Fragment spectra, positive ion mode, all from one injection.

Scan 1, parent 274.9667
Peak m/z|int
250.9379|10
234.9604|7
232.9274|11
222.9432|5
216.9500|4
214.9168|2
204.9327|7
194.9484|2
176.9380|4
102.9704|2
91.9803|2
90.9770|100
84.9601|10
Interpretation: Reads as inorganic or metal-containing ion. Observed at 149 s.

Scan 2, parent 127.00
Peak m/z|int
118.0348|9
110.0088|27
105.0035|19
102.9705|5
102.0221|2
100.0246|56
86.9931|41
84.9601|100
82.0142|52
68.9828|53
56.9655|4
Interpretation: Probably not a sample metabolite as such: magnesium adduct ion, MgC5H4ONa+. Observed at 148 s.

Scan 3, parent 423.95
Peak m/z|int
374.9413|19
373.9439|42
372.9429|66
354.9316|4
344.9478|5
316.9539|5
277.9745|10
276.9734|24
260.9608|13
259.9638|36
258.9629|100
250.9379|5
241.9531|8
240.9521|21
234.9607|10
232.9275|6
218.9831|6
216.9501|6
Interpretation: Reads as inorganic or metal-containing ion. Observed at 145 s.

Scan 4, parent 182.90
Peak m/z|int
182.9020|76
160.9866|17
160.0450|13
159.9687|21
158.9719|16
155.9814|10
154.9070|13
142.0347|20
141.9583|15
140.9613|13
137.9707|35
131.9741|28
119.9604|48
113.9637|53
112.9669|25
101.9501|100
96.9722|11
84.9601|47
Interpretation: Reads as inorganic or metal-containing ion. Observed at 147 s.

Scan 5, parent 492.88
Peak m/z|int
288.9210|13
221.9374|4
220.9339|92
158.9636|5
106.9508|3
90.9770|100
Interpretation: Reads as inorganic or metal-containing ion. Observed at 153 s.

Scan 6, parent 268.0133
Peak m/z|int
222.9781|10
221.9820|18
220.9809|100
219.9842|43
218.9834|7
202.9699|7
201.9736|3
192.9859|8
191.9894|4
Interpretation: Reads as inorganic or metal-containing ion. Observed at 144 s.

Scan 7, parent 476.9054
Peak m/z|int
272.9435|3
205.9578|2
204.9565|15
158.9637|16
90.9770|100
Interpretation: Reads as inorganic or metal-containing ion. Observed at 151 s.

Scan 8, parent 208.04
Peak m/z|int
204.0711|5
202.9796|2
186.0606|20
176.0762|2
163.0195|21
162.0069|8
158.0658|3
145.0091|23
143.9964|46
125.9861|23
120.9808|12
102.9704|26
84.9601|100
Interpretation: Probably not a sample metabolite as such: calcium adduct ion, CaC7H10N3O2+. Observed at 147 s.

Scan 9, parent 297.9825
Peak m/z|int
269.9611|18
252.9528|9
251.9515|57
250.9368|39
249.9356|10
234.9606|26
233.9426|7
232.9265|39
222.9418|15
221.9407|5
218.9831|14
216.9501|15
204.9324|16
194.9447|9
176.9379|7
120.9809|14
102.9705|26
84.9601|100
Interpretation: Reads as inorganic or metal-containing ion. Observed at 145 s.

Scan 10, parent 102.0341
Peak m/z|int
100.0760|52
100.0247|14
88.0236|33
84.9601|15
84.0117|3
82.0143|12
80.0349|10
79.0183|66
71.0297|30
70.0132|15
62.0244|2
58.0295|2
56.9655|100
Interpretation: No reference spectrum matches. No formula scored well. Observed at 146 s.

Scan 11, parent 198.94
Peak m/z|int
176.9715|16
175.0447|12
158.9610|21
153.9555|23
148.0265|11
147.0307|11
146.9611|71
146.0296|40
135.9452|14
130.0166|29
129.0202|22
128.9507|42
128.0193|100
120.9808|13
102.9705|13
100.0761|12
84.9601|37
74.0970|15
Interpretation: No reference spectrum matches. No formula scored well. Observed at 144 s.

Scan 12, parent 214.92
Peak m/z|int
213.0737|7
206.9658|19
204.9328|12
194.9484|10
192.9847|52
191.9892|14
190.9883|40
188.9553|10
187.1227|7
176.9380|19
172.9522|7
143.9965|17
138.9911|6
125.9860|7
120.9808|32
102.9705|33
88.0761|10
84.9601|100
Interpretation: Reads as inorganic or metal-containing ion. Observed at 146 s.

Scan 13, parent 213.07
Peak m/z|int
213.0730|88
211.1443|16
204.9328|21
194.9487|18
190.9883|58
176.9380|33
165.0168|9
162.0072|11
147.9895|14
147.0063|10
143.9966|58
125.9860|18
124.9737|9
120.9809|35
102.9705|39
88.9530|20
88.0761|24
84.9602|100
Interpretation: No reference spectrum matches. No formula scored well. By mass alone: 88.0761 C4H10NO+. Observed at 148 s.

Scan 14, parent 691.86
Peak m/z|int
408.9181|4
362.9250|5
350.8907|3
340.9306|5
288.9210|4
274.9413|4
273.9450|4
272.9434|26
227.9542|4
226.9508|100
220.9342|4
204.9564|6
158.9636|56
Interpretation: Reads as inorganic or metal-containing ion. Observed at 156 s.

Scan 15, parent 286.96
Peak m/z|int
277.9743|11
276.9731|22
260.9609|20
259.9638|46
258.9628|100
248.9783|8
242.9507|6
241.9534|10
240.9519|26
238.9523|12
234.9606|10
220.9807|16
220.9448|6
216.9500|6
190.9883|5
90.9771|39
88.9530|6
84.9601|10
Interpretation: Reads as inorganic or metal-containing ion. Observed at 148 s.

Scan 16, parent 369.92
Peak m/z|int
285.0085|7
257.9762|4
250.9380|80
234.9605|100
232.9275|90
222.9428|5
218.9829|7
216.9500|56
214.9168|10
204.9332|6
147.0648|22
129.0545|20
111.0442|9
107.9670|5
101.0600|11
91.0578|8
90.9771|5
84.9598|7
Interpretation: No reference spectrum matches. No formula scored well. By mass alone: 129.0545 C6H9O3+, 111.0442 C6H7O2+, 101.0600 C5H9O2+. Observed at 149 s.

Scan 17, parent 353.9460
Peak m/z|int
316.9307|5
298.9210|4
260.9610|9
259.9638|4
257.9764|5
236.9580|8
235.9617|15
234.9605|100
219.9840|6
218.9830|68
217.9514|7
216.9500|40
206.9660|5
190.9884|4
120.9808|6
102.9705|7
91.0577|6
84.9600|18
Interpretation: Reads as inorganic or metal-containing ion. Observed at 143 s.

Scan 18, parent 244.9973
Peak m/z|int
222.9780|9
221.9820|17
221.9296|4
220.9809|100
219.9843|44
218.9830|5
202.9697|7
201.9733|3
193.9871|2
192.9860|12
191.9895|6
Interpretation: Reads as inorganic or metal-containing ion. Observed at 146 s.

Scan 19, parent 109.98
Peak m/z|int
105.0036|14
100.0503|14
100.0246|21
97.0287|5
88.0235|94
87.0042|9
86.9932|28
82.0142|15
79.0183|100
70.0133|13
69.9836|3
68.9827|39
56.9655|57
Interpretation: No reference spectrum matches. No formula scored well. Observed at 149 s.

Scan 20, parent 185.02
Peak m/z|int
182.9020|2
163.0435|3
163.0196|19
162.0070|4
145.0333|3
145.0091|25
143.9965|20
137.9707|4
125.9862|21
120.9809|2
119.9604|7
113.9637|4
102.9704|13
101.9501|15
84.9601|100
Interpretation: Reads as inorganic or metal-containing ion. Observed at 143 s.

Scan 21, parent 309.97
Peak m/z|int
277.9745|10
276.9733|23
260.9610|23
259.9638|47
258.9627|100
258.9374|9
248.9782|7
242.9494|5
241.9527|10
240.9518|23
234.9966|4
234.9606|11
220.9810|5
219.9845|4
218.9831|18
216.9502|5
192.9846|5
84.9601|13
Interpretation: Reads as inorganic or metal-containing ion. Observed at 145 s.

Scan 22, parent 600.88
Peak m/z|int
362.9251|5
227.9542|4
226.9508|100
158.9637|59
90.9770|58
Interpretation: Reads as inorganic or metal-containing ion. Observed at 154 s.

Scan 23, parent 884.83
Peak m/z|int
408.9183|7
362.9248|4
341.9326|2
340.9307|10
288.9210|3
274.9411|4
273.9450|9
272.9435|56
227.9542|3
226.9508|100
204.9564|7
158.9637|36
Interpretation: Probably not a sample metabolite as such: salt cluster ion, C12H23O24S2PNa7K2+. Observed at 154 s.

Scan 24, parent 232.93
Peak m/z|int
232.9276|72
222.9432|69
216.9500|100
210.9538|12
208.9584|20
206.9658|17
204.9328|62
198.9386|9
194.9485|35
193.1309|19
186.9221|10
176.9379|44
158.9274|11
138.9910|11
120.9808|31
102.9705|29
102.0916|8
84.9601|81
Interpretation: Reads as inorganic or metal-containing ion. Observed at 148 s.

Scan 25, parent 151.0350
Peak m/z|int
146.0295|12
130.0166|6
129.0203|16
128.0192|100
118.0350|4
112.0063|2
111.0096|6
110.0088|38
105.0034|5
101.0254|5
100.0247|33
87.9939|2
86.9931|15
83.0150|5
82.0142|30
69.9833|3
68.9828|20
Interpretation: Probably not a sample metabolite as such: magnesium adduct ion, MgC5H7N2O2+. Observed at 144 s.

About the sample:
Species: Nostoc punctiforme
Mass spectrometer: Q Exactive
Preparation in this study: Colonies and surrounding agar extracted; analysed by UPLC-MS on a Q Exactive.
Extract: colony and surrounding agar
Genotype: pks2 knockout
Medium: BG11 agar (with nitrogen)
Strain: ATCC 29133 (PCC 73102)
Dataset: Nostoc punctiforme ATCC 29133
